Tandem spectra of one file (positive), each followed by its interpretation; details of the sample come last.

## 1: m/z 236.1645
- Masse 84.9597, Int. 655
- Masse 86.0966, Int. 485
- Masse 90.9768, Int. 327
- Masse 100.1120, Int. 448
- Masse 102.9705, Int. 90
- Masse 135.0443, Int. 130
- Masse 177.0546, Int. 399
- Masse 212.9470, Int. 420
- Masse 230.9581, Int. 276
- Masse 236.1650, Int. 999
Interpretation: Tentative composition C14H22NO2+. This spectrum alone may not be enough to confirm it. Retention time: 16 s.

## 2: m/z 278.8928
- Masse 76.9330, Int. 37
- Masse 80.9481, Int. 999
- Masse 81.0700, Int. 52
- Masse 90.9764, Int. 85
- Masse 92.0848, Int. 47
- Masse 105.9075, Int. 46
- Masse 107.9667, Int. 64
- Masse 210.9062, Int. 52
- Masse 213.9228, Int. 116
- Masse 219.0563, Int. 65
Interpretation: Likely inorganic or metal-containing ion. Estimated probability 0.80. Retention time: 318 s.

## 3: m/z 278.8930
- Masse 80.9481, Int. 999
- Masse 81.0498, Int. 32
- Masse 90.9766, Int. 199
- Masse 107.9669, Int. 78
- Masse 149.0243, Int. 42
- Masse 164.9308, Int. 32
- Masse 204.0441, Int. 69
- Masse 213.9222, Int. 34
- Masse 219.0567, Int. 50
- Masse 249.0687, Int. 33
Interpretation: Likely inorganic or metal-containing ion. Estimated probability 0.80. Retention time: 370 s.

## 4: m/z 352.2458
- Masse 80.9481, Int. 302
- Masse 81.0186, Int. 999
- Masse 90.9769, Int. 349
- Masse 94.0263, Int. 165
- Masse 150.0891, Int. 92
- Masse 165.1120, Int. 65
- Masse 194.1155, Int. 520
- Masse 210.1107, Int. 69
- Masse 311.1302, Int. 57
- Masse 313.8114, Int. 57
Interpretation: C18H35NNaO4+; most likely C18H35NO4 as [M+Na]+. No structure assigned. Estimated probability 0.74. Retention time: 418 s.
Annotated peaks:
m/z 81.0186 CH5O4+
m/z 94.0263 C3H5NNaO+
m/z 150.0891 C7H13NNaO+
m/z 165.1120 C7H17O4+ loss of C11H18NNa
m/z 194.1155 C9H17NNaO2+ loss of C9H18O2
m/z 210.1107 C9H17NNaO3+ loss of C9H18O
Structure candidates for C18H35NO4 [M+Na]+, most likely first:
CCCCCCCCC1OOC(CCCCCCCC(N)=O)O1 (in silico), p=0.18
other, p=0.82

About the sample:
This injection: a blank or control run
